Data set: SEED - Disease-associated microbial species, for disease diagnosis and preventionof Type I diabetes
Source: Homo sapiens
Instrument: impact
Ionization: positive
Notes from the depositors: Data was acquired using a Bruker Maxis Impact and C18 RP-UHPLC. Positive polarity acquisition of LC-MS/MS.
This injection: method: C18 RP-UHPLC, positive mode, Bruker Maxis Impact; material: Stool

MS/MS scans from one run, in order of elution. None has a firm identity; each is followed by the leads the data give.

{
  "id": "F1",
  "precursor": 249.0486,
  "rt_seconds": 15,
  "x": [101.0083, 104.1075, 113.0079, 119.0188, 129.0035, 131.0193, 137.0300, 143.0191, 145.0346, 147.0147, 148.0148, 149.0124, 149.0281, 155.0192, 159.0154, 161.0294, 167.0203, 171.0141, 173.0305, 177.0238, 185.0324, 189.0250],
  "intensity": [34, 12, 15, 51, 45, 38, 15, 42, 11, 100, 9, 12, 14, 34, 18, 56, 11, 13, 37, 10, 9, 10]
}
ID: Likely calcium adduct ion: CaC11H14N2Cl+.

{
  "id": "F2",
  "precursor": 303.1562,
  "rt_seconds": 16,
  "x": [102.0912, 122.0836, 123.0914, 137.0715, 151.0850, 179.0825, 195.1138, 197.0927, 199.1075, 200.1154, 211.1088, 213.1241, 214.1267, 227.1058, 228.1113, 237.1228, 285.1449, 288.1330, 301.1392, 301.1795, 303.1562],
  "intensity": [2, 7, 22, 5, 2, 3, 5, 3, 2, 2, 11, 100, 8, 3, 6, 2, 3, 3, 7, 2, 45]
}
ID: Likely formula C13H22N2O6 ([M+H]+, ion C13H23N2O6+).
Candidates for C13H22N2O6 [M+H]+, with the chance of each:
- CC(c1cnc(CC(O)C(O)CO)cn1)C(O)C(O)CO, p=0.05
- Palythinol, COC1=C(NC(C)CO)CC(O)(CO)CC1=NCC(=O)O, p=0.03
- COC1=C(NCC(C)O)CC(O)(CO)CC1=NCC(=O)O, p=0.03
- other, p=0.89
Peak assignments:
- 303.1562 C13H23N2O6+ (precursor)
- 213.1241 C10H17N2O3+ (loss of C3H6O3)
- 211.1088 C10H15N2O3+ (loss of C3H8O3)
- 195.1138 C10H15N2O2+ (loss of C3H8O4)
- 137.0715 C7H9N2O+ (loss of C6H14O5)
- 123.0914 C7H11N2+ (loss of C6H12O6)

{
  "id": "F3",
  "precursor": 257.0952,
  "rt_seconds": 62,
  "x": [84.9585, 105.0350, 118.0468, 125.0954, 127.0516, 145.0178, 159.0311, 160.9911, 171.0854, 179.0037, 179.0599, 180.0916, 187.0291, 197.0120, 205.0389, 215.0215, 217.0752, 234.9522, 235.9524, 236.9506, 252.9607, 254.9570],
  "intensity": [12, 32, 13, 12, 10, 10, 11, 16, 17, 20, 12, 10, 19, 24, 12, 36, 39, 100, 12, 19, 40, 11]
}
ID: Likely iron adduct ion: FeC8H22N2O2Na+.

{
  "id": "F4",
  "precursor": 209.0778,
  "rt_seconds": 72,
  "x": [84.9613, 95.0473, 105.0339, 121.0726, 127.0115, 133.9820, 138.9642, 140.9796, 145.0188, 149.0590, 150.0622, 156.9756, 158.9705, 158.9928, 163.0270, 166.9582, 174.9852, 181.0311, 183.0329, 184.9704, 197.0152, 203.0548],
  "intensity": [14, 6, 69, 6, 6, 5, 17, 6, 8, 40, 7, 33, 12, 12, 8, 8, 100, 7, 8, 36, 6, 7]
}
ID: Reads as inorganic or metal-containing ion. This scan alone may not settle the call.

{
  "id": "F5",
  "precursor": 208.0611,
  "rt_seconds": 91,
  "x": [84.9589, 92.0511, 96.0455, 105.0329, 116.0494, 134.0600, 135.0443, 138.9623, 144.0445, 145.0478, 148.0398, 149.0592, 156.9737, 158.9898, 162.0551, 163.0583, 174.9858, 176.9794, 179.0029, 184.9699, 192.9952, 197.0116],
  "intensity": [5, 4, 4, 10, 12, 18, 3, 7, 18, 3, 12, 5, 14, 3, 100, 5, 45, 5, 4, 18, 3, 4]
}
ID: Likely calcium adduct ion: CaC7H15NO2Na+.

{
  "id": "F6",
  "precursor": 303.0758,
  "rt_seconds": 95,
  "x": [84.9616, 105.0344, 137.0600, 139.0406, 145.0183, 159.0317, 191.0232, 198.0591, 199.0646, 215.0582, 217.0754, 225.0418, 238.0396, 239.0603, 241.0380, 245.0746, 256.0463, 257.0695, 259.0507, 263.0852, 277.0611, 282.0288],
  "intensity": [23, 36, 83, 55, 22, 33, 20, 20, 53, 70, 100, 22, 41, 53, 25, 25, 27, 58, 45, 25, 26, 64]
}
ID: Precursor loses CH2O2 to 257.0695, CH2O2 + H2O to 239.0603, C3H2O3 to 217.0754. Formula: undetermined. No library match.

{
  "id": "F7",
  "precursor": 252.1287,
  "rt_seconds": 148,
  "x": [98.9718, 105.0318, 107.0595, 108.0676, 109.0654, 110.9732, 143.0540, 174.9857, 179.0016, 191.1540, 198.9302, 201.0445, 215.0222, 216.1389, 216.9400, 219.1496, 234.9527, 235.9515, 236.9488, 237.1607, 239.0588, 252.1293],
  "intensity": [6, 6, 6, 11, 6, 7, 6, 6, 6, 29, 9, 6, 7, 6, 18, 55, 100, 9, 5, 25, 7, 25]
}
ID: Best ion formula, uncertain: C12H20NaO4+. The selected precursor is its M+1 isotope peak.

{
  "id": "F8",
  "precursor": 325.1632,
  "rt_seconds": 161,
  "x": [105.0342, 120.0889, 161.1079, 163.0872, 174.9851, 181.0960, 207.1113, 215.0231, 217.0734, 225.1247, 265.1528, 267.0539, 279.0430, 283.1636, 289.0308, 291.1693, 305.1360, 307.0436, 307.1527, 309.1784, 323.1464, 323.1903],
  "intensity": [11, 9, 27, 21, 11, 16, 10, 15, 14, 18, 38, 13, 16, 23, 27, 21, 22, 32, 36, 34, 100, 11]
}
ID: Precursor loses H2O to 307.1527. Tentative formulas, best first: C11H26N4O5P+ (score 0.16, explains 64%). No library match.

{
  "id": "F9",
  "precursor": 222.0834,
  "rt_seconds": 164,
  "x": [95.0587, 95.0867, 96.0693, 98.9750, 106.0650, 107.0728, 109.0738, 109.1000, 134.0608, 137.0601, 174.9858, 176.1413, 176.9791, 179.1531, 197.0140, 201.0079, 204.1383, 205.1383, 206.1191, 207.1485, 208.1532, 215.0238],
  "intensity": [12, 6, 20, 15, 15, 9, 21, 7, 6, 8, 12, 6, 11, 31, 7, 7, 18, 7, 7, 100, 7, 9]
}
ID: Formula: undetermined. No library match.

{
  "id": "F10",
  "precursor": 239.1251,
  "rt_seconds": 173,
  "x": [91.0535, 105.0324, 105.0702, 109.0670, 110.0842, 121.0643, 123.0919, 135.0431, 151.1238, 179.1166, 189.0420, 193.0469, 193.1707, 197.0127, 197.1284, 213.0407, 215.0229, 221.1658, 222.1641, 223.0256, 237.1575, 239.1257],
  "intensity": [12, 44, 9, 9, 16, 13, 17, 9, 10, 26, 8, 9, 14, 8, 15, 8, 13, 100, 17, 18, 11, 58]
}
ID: Best ion formula, uncertain: C13H19O4+. This scan alone may not settle the call. Some main peaks are unassigned, so the spectrum may be mixed.

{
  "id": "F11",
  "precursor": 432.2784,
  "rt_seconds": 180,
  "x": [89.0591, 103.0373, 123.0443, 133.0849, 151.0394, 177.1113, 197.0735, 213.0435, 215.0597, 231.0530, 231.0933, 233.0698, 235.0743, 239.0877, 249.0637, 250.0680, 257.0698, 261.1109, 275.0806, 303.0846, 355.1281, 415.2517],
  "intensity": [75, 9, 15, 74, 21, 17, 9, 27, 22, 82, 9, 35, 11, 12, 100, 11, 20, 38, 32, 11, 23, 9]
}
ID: Ion formula C18H42NO10+; adduct and structure open. This scan alone may not settle the call.

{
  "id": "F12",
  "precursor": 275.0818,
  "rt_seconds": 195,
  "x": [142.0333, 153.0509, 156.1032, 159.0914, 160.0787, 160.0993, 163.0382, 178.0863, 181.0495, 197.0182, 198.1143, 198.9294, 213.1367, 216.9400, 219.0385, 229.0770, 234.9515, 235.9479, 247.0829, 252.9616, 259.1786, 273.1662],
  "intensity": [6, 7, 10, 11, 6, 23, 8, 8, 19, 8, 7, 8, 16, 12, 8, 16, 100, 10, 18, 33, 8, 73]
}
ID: Likely calcium adduct ion: CaC10H20N2O2Cl+.

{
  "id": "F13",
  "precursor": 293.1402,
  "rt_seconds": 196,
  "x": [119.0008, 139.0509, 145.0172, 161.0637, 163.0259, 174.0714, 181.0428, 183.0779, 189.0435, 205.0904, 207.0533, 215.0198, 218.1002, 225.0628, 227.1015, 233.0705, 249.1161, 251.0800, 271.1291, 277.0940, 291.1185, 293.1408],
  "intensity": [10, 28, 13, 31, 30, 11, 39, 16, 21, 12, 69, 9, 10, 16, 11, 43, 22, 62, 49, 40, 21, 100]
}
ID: Likely calcium adduct ion: CaC15H25O3+.

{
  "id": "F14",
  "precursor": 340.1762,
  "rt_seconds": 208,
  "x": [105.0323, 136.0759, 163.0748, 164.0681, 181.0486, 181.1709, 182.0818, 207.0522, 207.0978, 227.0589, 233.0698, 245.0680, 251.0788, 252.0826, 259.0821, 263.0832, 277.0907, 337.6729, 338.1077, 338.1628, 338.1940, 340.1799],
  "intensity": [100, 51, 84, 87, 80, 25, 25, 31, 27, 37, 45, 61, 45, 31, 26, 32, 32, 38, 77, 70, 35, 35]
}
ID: Tentative formulas, best first: C17H26NO6+ (score 0.20, explains 54%). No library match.

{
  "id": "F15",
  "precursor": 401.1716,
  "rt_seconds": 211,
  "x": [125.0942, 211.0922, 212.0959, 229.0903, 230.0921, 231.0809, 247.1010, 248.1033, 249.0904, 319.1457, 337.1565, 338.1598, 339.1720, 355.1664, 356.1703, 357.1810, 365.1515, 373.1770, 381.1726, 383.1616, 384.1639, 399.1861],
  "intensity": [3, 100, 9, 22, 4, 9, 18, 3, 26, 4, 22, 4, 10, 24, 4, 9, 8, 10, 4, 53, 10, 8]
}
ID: Precursor loses H2O to 383.1616, CO to 373.1770, CH2O2 to 355.1664, CH2O2 + H2O to 337.1565. Tentative formulas, best first: C19H26N2NaO6+ (score 0.10, explains 94%). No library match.

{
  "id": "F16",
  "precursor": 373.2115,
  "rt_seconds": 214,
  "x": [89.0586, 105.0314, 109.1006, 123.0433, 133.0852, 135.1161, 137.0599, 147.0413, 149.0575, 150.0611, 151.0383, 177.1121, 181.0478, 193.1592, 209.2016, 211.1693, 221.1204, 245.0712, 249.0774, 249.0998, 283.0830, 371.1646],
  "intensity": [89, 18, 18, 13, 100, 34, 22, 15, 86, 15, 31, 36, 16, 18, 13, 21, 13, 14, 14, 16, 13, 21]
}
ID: By mass alone: 89.0586 C4H9O2+. Formula: undetermined. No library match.

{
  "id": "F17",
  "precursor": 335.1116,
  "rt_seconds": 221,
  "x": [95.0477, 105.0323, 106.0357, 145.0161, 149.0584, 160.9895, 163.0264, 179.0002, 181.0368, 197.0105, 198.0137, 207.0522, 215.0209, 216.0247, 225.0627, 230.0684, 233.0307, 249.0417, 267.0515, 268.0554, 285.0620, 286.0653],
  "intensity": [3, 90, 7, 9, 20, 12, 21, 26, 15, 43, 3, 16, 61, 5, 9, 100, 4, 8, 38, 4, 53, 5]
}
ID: Reads as metal adduct ion.

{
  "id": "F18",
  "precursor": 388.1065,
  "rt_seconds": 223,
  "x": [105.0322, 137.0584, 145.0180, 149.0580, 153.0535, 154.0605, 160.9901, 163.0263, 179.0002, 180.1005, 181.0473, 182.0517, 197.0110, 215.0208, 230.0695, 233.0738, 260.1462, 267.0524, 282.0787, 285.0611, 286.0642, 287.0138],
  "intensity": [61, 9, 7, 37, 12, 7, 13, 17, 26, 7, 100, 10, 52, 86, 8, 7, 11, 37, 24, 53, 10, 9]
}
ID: Tentative formulas, best first: C19H19ClN3O4+ (score 0.10, explains 93%). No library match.

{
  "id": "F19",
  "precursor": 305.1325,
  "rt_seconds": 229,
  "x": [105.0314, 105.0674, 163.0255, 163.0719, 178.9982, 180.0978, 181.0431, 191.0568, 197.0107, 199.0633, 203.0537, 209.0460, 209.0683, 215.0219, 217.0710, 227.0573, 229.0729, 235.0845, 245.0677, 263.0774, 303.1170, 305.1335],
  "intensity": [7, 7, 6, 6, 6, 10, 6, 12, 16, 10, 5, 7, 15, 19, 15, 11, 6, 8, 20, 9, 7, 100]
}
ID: Formula: undetermined. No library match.

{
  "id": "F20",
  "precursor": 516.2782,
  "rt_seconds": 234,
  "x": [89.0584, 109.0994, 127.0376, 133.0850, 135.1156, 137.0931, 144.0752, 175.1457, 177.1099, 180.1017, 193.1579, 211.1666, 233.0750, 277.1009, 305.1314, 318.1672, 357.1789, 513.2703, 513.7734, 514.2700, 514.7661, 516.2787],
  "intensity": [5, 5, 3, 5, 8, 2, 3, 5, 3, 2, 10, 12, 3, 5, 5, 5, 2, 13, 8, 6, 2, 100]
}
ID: By mass alone: 144.0752 C5H10N3O2+, 89.0584 C4H9O2+. Formula: undetermined. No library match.

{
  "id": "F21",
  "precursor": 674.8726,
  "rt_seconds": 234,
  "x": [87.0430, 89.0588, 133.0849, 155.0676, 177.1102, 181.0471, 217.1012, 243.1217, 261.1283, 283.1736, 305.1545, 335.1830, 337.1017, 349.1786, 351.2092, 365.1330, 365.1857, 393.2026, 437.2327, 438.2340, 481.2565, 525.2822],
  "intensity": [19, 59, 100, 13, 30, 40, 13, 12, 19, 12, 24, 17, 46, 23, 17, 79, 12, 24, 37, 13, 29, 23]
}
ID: By mass alone: 89.0588 C4H9O2+, 87.0430 C4H7O2+. Formula: undetermined. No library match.

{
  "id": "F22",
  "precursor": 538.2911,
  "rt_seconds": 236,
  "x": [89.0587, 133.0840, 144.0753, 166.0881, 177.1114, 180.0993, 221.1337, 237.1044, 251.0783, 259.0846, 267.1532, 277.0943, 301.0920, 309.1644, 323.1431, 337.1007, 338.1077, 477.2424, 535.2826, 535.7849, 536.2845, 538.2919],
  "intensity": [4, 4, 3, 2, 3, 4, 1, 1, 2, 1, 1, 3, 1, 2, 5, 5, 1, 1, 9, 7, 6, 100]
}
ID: By mass alone: 144.0753 C5H10N3O2+, 89.0587 C4H9O2+. Formula: undetermined. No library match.
